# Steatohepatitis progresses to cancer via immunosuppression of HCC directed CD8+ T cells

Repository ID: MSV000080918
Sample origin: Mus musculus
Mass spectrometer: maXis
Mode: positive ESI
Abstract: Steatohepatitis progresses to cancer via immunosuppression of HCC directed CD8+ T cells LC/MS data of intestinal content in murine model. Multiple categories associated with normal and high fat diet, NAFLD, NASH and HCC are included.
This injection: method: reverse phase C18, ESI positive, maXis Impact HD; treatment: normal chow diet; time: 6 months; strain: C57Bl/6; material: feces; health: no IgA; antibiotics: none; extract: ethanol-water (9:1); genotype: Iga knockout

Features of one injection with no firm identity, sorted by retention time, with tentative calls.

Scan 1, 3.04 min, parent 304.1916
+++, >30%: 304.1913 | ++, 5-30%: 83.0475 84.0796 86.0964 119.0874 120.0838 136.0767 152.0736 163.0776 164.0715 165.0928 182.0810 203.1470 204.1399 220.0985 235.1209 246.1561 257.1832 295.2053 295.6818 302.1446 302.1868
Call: By mass alone: 86.0964 C5H12N+. No confident formula. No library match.

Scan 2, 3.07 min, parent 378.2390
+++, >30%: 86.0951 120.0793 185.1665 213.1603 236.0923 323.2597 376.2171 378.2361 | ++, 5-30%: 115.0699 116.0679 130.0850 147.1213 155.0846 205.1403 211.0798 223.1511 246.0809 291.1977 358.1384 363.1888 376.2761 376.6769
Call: Tentative composition C20H32N3O4+. This scan alone may not settle the call.

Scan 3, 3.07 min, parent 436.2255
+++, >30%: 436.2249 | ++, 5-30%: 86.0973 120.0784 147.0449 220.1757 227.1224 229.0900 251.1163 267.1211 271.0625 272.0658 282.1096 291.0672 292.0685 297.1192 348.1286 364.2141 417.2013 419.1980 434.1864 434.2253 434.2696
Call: Precursor loses NH3 to 419.1980. Tentative composition C25H30N3O4+. This scan alone may not settle the call.

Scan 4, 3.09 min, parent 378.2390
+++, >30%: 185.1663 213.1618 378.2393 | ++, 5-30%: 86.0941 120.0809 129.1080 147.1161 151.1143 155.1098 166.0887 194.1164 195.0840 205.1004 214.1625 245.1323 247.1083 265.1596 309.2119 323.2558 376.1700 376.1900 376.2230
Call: Tentative composition C20H32N3O4+. This scan alone may not settle the call.

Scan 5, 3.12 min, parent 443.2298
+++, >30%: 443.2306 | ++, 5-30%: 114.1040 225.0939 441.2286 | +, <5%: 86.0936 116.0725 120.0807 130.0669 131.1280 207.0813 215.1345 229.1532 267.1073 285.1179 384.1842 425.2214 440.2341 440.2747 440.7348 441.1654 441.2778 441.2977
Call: By mass alone: 120.0807 C8H10N+. No confident formula. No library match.

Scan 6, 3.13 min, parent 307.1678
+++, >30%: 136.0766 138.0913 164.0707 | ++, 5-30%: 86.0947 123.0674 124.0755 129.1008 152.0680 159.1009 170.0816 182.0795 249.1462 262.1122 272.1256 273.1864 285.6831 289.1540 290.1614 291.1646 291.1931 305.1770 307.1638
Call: Tentative composition C16H23N2O4+. This scan alone may not settle the call. Confidence 0.80.

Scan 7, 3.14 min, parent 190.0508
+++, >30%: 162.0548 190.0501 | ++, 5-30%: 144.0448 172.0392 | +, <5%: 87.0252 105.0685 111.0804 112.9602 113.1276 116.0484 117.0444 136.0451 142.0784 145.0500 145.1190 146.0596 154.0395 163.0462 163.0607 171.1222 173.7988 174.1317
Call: Precursor loses H2O to 172.0392, CO to 162.0548, CH2O2 to 144.0448, C2H2O3 to 116.0484. Ion C10H8NO3+, likely [M+H]+ of C10H7NO3; structure open. This scan alone may not settle the call. Confidence 0.92.
Ranked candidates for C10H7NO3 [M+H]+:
- Kynurenic acid, O=C(O)c1cc(=O)c2ccccc2[nH]1, p=0.28
- 8-hydroxy-2-quinolinecarboxylic acid, O=C(O)c1ccc2cccc(O)c2n1, p=0.08
- not listed, p=0.64

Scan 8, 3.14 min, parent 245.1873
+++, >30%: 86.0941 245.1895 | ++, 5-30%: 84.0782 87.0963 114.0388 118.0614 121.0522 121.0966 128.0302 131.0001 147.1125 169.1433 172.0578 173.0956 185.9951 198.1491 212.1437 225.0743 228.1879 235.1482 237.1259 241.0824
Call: By mass alone: 147.1125 C6H15N2O2+, 121.0966 C4H13N2O2+. No confident formula. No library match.

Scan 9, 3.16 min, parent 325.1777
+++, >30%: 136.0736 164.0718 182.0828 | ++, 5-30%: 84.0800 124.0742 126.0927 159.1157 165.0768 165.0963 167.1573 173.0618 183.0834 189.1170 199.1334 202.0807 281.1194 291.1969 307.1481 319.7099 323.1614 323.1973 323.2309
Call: Tentative composition C16H25N2O5+. This scan alone may not settle the call.

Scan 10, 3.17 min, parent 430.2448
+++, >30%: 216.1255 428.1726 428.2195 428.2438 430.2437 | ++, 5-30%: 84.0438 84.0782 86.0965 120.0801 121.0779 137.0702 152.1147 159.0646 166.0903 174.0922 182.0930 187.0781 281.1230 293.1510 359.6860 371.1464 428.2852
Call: Composition C21H36NO8+; not identified further. This scan alone may not settle the call.

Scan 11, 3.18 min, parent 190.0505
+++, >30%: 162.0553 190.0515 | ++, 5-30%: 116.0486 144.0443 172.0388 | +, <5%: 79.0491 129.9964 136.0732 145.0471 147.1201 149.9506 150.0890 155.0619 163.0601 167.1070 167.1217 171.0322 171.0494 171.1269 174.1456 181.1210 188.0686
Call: Precursor loses H2O to 172.0388, CO to 162.0553, CH2O2 to 144.0443, C2H2O3 to 116.0486. Ranked ion formulas (unconfirmed): C10H8NO3+ (score 0.97, explains 46%). If right, neutral C10H7NO3, [M+H]+. Assuming C10H8NO3+: fragments: 162.0553 C9H8NO2+, 144.0443 C9H6NO+. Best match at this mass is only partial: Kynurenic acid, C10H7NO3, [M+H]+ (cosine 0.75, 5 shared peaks).

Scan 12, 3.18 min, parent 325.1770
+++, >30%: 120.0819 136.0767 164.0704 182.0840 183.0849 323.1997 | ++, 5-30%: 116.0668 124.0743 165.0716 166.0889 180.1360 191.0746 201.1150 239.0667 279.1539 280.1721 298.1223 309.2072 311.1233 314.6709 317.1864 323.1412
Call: Tentative composition C16H25N2O5+. This scan alone may not settle the call.

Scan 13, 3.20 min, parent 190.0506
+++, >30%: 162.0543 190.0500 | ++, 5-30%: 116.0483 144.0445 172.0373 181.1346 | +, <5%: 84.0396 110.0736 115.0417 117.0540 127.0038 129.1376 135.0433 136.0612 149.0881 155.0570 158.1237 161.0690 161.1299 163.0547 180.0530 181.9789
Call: Precursor loses CO to 162.0543, CH2O2 to 144.0445, C2H2O3 to 116.0483. Ion C10H8NO3+, likely [M+H]+ of C10H7NO3; structure open. This scan alone may not settle the call. Confidence 0.92.
Ranked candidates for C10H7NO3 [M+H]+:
- Kynurenic acid, O=C(O)c1cc(=O)c2ccccc2[nH]1, p=0.28
- 8-hydroxy-2-quinolinecarboxylic acid, O=C(O)c1ccc2cccc(O)c2n1, p=0.08
- not listed, p=0.64

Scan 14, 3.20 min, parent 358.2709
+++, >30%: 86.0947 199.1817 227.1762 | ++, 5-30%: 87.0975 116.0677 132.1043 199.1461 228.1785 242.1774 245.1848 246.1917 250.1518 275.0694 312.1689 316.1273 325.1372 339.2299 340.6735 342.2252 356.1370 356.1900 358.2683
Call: Tentative composition C18H36N3O4+.

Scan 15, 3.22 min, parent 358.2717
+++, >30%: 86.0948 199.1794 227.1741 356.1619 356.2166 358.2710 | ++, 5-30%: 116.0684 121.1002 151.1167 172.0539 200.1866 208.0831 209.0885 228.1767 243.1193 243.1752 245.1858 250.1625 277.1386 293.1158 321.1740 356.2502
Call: Composition C18H36N3O4+; not identified further. This scan alone may not settle the call.

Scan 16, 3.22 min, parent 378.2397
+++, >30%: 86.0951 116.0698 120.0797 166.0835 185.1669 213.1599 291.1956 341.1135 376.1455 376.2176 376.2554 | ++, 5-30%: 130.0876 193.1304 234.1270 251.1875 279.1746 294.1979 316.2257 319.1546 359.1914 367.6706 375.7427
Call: By mass alone: 116.0698 C5H10NO2+. No confident formula. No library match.

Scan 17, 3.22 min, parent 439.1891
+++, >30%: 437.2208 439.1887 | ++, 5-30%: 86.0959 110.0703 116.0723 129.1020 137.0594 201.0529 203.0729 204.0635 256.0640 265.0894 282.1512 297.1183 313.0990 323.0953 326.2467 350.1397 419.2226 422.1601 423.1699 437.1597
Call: Precursor loses NH3 to 422.1601. By mass alone: 129.1020 C6H13N2O+, 86.0959 C5H12N+. Commonly read as 86.0959 (leucine or isoleucine immonium), though other structures fit. No confident formula. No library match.

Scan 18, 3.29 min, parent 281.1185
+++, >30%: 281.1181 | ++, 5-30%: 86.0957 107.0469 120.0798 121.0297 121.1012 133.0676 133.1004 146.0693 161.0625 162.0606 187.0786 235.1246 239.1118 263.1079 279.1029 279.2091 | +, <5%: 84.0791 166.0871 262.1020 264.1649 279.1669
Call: By mass alone: 133.1004 C10H13+. No confident formula. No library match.

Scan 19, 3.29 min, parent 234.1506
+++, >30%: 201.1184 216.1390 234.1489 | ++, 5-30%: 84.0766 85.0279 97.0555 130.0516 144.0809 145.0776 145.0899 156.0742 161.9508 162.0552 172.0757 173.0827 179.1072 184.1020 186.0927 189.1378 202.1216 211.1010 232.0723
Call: Precursor loses H2O to 216.1390. Peaks explained: 179.1072 C11H15O2+, 172.0757 C11H10NO+, 162.0552 C9H8NO2+, 144.0809 C10H10N+, 85.0279 C4H5O2+. Tentative composition C14H20NO2+.

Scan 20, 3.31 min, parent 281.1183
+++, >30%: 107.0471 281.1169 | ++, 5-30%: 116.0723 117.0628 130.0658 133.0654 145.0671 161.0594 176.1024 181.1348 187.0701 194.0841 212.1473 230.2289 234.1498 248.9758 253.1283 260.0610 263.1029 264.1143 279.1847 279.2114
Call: Peaks explained: 161.0594 C10H9O2+, 133.0654 C9H9O+. Tentative composition C18H17O3+.

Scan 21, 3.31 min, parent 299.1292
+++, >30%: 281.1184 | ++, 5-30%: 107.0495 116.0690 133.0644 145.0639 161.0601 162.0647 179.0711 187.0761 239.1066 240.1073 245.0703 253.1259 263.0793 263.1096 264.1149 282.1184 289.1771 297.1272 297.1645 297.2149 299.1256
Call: Precursor loses H2O to 281.1184, C2H4O2 to 239.1066. Composition C18H19O4+; not identified further. This scan alone may not settle the call.

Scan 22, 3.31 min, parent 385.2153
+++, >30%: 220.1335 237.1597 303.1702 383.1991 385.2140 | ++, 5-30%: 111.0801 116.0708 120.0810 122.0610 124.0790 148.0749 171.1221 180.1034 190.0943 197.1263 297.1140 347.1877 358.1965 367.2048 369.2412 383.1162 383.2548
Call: By mass alone: 120.0810 C8H10N+, 116.0708 C5H10NO2+, 111.0801 C7H11O+. Commonly read as 120.0810 (phenylalanine immonium), though other structures fit. No confident formula. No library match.
